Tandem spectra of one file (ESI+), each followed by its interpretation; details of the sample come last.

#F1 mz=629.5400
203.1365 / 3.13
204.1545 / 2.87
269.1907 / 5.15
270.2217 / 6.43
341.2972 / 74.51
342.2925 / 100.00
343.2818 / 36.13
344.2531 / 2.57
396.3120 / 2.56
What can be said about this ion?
Tentative composition C41H71O4+. The selected precursor is its M+2 isotope peak. RT = 17.0 min

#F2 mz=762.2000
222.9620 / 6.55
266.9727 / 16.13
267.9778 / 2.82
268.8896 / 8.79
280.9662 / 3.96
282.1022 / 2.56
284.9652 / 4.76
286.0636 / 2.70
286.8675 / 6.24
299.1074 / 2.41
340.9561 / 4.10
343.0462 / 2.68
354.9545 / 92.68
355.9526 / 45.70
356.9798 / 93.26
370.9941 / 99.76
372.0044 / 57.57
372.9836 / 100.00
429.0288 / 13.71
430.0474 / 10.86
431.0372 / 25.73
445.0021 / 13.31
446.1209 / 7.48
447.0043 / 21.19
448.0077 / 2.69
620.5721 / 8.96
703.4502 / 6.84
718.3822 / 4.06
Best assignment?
Likely siloxane background ion. This scan alone may not settle the call. Estimated probability 0.93. RT = 17.8 min

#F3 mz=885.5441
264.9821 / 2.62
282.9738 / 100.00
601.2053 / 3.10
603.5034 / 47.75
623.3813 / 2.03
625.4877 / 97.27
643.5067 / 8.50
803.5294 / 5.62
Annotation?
Tentative composition C45H83NaO13P+. This scan alone may not settle the call. Estimated probability 0.79. RT = 17.2 min

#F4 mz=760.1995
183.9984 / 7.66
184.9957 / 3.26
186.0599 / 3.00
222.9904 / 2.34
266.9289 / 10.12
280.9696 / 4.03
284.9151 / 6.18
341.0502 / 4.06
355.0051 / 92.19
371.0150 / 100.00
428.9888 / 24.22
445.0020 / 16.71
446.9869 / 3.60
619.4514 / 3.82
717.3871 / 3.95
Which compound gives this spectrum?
Likely siloxane background ion. This scan alone may not settle the call. Estimated probability 0.93. RT = 17.8 min

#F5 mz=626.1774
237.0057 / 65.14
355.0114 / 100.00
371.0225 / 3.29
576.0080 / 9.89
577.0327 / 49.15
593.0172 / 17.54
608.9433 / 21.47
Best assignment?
Likely siloxane background ion. This scan alone may not settle the call. Estimated probability 0.93. RT = 17.5 min

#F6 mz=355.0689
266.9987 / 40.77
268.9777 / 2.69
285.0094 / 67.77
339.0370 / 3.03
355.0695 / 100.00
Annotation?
Likely siloxane background ion. Estimated probability 0.95. RT = 17.8 min

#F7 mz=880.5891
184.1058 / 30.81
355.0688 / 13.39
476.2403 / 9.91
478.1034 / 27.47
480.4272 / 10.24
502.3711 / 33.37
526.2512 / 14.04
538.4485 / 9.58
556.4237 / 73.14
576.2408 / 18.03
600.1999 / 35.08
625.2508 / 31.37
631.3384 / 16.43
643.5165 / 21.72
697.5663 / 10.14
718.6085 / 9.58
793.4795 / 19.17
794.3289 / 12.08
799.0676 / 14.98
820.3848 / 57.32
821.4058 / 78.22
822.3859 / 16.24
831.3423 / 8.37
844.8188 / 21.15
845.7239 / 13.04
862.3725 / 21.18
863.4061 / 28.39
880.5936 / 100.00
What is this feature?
Tentative composition C45H87NO13P+. This scan alone may not settle the call. Some main peaks are unassigned, so the spectrum may be mixed. RT = 17.2 min

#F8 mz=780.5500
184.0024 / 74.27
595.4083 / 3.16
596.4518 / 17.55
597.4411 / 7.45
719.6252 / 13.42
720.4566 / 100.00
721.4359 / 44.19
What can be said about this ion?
Tentative composition C44H79NO8P+. Some main peaks are unassigned, so the spectrum may be mixed. RT = 17.5 min

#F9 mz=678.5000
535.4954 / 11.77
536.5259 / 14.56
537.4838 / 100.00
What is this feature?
Tentative composition C44H69ClNO2+. This scan alone may not settle the call. RT = 18.1 min

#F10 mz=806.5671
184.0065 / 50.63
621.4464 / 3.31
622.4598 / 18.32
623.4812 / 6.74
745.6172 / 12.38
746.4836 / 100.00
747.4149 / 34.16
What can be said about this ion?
Ion C46H81NO8P+, likely [M+H]+ of C46H80NO8P; structure open. This scan alone may not settle the call. Estimated probability 0.77. RT = 17.5 min.
Assigned peaks: m/z 746.4836 C43H71O8P+•; m/z 622.4598 C36H65NO5P+

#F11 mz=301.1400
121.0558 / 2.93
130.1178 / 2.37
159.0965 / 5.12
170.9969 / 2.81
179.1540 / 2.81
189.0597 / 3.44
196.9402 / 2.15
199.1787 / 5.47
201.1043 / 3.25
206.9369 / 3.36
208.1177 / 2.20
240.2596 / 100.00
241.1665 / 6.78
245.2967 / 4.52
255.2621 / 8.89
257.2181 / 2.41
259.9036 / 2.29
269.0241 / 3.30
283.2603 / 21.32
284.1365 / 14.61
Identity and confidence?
Composition C16H22NaO4+; not identified further. Another ion of the same compound would help confirm this. RT = 17.5 min

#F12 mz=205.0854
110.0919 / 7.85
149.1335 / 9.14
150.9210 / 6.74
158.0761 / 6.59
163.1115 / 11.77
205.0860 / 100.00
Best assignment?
Tentative composition C12H13O3+. This scan alone may not settle the call. RT = 17.5 min

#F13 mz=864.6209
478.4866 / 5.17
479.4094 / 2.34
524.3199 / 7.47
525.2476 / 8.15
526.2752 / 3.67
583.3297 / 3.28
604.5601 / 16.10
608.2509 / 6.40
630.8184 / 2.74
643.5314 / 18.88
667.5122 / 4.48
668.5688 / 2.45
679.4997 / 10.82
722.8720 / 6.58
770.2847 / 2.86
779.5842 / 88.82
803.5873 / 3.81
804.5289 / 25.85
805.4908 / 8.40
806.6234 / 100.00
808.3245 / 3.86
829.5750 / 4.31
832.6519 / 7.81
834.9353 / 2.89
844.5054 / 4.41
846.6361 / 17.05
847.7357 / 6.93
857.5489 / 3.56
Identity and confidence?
Tentative composition C46H90NO11S+. This scan alone may not settle the call. RT = 17.3 min

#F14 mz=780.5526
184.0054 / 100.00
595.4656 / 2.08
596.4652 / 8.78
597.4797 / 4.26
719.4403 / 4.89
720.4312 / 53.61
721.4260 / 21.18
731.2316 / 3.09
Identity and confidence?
Tentative composition C44H79NO8P+. This scan alone may not settle the call. RT = 17.1 min

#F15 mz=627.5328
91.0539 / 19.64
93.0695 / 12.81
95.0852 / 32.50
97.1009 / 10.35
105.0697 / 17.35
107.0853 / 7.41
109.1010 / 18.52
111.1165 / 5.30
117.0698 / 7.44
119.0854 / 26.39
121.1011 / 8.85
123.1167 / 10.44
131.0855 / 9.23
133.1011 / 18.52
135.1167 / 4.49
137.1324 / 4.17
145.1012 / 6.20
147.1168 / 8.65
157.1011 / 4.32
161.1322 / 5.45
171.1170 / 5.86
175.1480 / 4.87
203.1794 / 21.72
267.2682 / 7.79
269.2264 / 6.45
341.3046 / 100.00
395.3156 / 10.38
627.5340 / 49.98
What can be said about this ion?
Tentative composition C41H71O4+. RT = 17.0 min.
Assigned peaks: m/z 627.5340 C41H71O4+ precursor; m/z 395.3156 C24H43O4+; m/z 341.3046 C21H41O3+; m/z 269.2264 C20H29+; m/z 267.2682 C18H35O+; m/z 203.1794 C15H23+; m/z 175.1480 C13H19+; m/z 171.1170 C13H15+; m/z 161.1322 C12H17+; m/z 157.1011 C12H13+; m/z 147.1168 C11H15+; m/z 145.1012 C11H13+; m/z 137.1324 C10H17+; m/z 135.1167 C10H15+; m/z 133.1011 C10H13+; m/z 131.0855 C10H11+; m/z 123.1167 C9H15+; m/z 121.1011 C9H13+; m/z 119.0854 C9H11+; m/z 117.0698 C9H9+; m/z 111.1165 C8H15+; m/z 109.1010 C8H13+; m/z 107.0853 C8H11+; m/z 105.0697 C8H9+; m/z 97.1009 C7H13+; m/z 95.0852 C7H11+; m/z 93.0695 C7H9+; m/z 91.0539 C7H7+

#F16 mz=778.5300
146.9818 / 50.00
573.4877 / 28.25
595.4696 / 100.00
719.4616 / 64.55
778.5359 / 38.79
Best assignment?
Tentative composition C42H78NNaO8P+. Likely class: Glycerophospholipids. Estimated probability 0.51. RT = 17.5 min.
Assigned peaks: m/z 778.5359 C42H78NNaO8P+ precursor; m/z 719.4616 C39H69NaO8P+ (loss of C3H9N); m/z 573.4877 C37H65O4+; m/z 146.9818 C2H5NaO4P+

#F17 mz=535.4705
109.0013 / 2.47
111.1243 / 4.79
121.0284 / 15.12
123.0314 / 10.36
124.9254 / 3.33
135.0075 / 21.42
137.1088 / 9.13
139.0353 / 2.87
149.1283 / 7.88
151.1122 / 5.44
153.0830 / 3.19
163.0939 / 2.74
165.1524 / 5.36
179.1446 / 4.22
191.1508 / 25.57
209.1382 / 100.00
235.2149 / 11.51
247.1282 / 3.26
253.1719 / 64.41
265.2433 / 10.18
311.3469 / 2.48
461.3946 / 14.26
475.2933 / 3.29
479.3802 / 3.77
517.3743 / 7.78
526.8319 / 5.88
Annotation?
Composition C34H63O4+; not identified further. This scan alone may not settle the call. Some main peaks are unassigned, so the spectrum may be mixed. RT = 18.0 min

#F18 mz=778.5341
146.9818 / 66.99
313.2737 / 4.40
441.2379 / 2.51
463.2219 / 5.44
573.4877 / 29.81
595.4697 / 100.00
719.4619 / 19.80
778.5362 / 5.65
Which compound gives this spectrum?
Tentative composition C42H78NNaO8P+. Likely class: Glycerophospholipids. Estimated probability 0.51. RT = 17.9 min.
Assigned peaks: m/z 778.5362 C42H78NNaO8P+ precursor; m/z 719.4619 C39H69NaO8P+ (loss of C3H9N); m/z 573.4877 C37H65O4+; m/z 463.2219 C23H37NaO6P+; m/z 313.2737 C19H37O3+; m/z 146.9818 C2H5NaO4P+

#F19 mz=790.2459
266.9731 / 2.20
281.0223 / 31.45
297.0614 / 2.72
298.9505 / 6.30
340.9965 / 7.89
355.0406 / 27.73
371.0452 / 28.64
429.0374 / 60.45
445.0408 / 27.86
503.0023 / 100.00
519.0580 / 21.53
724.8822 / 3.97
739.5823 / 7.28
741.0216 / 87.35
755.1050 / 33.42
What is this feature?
Likely siloxane background ion. This scan alone may not settle the call. Estimated probability 0.93. RT = 17.0 min

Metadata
Organism: Homo sapiens
Mass spectrometer: LTQ Velos ETD
Study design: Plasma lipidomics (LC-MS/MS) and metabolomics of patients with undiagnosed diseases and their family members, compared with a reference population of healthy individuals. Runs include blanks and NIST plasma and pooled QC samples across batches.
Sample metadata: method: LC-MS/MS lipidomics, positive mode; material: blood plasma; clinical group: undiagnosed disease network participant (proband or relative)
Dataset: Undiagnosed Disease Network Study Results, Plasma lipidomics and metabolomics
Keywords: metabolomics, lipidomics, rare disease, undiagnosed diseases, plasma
